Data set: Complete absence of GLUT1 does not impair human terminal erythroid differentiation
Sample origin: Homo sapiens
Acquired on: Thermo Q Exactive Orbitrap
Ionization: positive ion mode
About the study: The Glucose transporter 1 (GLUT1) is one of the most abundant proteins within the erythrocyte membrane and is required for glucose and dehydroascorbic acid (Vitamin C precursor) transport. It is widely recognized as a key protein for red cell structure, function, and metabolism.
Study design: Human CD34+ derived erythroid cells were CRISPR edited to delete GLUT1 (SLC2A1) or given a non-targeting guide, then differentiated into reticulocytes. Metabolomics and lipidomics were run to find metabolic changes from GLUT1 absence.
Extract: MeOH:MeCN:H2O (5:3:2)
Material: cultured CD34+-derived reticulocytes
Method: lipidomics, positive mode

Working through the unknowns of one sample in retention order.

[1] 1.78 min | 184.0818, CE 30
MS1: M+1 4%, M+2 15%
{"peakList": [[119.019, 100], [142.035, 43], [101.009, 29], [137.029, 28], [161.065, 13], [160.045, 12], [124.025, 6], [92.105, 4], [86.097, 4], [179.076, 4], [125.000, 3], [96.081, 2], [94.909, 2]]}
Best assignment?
Probably not a sample metabolite as such: magnesium adduct ion, MgC7H14NO3+.

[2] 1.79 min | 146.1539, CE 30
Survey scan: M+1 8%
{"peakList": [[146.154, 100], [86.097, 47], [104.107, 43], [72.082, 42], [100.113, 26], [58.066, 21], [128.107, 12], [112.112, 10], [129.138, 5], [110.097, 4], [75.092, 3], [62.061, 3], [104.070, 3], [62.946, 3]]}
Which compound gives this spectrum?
Mass differences fit C3H6 to 104.107, C2H6O to 100.113. Fragments: 104.107 C5H14NO+, 100.113 C6H14N+, 86.097 C5H12N+, 72.082 C4H10N+. C8H20NO+; most likely C8H19NO as [M+H]+. No structure assigned. Class: Organonitrogen compounds.
Possible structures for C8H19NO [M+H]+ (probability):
- N-ethyl-N-propylpropan-1-amine oxide, CCC[N+]([O-])(CC)CCC 31%
- CCCC[N+](C)([O-])CCC (in silico) 6%
- something else 63%

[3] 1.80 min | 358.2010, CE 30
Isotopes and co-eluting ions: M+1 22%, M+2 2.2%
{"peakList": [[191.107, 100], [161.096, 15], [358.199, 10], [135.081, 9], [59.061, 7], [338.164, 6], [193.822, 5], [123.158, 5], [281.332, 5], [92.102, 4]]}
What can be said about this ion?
Assigned ions: 191.107 C12H15O2+, 161.096 C11H13O+, 135.081 C9H11O+. Likely Bisphenol A diglycidyl ether, CC(C)(c1ccc(OCC2CO2)cc1)c1ccc(OCC2CO2)cc1 (C21H24O4, [M+NH4]+).
Possible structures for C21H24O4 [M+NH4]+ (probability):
- Bisphenol A diglycidyl ether, CC(C)(c1ccc(OCC2CO2)cc1)c1ccc(OCC2CO2)cc1 88%
- something else 12%

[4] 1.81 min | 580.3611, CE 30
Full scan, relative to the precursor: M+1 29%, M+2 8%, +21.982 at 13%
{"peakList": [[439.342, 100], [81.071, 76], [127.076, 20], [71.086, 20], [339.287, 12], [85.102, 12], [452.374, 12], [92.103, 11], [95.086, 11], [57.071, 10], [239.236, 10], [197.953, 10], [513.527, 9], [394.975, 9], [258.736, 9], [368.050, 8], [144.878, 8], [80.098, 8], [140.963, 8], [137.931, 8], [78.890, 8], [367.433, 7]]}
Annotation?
Fragments: 452.374 C27H50NO4+, 439.342 C26H47O5+, 127.076 C7H11O2+, 85.102 C6H13+, 81.071 C6H9+, 71.086 C5H11+. Ion formula probably C28H55NO9P+.
Possible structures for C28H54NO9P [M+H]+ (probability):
- CCCCCCCCCC(=O)OC(COC(=O)CCCCCCCCCCCCNC(C)=O)COP(=O)(O)O 43%
- something else 57%

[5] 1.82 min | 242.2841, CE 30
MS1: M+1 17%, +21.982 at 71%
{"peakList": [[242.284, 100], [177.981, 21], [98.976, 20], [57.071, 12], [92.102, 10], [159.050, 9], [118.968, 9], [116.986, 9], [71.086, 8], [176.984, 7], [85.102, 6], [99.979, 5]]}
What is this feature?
Main product ions: 71.086 C5H11+, 57.071 C4H9+. Ion formula C16H36N+; adduct and structure open.

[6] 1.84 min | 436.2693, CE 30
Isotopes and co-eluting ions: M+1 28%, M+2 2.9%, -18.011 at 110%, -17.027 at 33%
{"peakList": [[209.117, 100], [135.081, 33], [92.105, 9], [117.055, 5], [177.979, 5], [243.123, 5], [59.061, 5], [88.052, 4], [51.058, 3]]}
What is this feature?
Main product ions: 135.081 C9H11O+, 117.055 C5H9O3+. Ion formula C24H38NO6+; adduct and structure open.

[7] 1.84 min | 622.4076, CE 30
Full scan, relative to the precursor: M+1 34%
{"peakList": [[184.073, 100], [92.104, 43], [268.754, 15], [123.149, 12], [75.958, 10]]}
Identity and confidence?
Likely the lipid PC 23:1;O (C31H60NO9P, [M+H]+).

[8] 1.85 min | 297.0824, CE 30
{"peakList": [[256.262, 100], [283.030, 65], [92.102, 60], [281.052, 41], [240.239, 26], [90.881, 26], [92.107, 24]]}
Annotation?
Reads as metal adduct ion. A better scan would help confirm this.

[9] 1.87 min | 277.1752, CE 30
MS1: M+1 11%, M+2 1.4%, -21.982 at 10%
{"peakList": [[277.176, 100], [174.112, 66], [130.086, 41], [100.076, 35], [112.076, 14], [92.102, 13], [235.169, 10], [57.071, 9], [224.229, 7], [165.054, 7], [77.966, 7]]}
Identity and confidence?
Assigned ions: 174.112 C8H16NO3+, 130.086 C6H12NO2+, 100.076 C5H10NO+. Ion formula probably C12H25N2O5+.

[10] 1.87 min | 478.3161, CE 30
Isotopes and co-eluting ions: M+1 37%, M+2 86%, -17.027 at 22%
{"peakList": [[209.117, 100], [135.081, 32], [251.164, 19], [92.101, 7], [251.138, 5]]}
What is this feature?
Ion formula C27H44NO6+; adduct and structure open.

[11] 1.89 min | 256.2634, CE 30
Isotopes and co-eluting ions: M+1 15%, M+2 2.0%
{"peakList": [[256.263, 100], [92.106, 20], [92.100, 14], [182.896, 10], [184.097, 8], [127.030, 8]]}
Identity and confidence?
Ion formula probably C16H34NO+.

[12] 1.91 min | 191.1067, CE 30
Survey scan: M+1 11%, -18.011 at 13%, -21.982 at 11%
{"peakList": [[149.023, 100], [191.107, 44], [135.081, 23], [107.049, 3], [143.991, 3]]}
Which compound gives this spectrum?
Ion formula C12H15O2+; adduct and structure open. Another ion of the same compound would help confirm this. Some main peaks are unassigned, so the spectrum may be mixed.

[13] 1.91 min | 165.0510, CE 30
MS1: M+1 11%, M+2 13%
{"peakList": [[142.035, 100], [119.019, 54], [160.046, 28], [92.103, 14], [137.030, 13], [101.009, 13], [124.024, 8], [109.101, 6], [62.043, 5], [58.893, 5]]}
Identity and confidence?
Probably not a sample metabolite as such: magnesium adduct ion, MgC6H9N2O2+.

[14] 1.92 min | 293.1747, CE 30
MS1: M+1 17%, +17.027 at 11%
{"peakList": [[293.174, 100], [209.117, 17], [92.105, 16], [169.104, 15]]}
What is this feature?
Ion formula probably C17H25O4+.

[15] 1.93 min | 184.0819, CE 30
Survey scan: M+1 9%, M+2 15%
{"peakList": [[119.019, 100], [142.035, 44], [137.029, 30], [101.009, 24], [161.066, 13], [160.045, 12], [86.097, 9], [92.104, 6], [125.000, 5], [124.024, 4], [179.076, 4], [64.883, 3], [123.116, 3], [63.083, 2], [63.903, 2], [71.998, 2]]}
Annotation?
Probably not a sample metabolite as such: magnesium adduct ion, MgC7H14NO3+.

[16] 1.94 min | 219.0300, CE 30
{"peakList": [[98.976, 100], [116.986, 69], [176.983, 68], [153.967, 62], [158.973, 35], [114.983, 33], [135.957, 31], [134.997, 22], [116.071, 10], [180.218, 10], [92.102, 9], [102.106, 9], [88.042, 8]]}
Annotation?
Reads as inorganic or metal-containing ion. The spectrum may be mixed.

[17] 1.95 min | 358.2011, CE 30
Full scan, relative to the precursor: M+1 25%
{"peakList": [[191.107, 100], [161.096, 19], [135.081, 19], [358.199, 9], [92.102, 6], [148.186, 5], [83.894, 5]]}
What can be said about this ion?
Peaks explained: 191.107 C12H15O2+, 161.096 C11H13O+, 135.081 C9H11O+. Likely Bisphenol A diglycidyl ether, CC(C)(c1ccc(OCC2CO2)cc1)c1ccc(OCC2CO2)cc1 (C21H24O4, [M+NH4]+). Class: Benzene and substituted derivatives.
Possible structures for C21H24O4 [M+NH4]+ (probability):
- Bisphenol A diglycidyl ether, CC(C)(c1ccc(OCC2CO2)cc1)c1ccc(OCC2CO2)cc1 89%
- something else 11%

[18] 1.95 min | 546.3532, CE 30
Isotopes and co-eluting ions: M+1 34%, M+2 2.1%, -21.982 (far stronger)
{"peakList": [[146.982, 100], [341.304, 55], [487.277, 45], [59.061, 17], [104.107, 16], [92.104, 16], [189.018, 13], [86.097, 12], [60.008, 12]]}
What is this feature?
Peaks explained: 146.982 C2H5NaO4P+, 104.107 C5H14NO+. C26H54NNaO7P+; most likely C26H54NO7P as [M+Na]+. No structure assigned.

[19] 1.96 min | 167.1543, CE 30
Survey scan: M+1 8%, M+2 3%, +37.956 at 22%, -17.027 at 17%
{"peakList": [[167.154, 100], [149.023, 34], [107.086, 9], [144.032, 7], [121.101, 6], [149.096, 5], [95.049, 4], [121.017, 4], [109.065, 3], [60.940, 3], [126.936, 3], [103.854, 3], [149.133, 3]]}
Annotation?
Ion formula probably C10H19N2+. This spectrum alone may not be enough to confirm it.

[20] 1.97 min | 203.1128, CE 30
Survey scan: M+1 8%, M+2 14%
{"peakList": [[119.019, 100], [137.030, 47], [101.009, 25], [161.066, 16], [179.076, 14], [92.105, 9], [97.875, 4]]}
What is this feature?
Probably not a sample metabolite as such: magnesium adduct ion, MgC8H19O4+.

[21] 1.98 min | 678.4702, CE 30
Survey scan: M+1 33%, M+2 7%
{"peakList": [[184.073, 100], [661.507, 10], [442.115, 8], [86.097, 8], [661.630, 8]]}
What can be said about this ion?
Fragment formulas: 184.073 C5H15NO4P+, 86.097 C5H12N+. Ion formula probably C35H69NO9P+.

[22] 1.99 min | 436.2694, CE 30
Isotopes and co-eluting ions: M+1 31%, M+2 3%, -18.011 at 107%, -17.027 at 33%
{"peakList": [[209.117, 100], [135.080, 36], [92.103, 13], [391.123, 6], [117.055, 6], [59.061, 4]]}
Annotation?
Fragments: 209.117 C12H17O3+, 135.080 C9H11O+, 117.055 C5H9O3+. Likely CC(C)OCC(O)COc1ccc(C(C)(C)c2ccc(OCC(O)CO)cc2)cc1 (C24H34O6, [M+NH4]+). Class: Benzene and substituted derivatives.
Possible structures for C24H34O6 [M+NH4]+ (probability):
- CC(C)OCC(O)COc1ccc(C(C)(C)c2ccc(OCC(O)CO)cc2)cc1 78%
- something else 22%
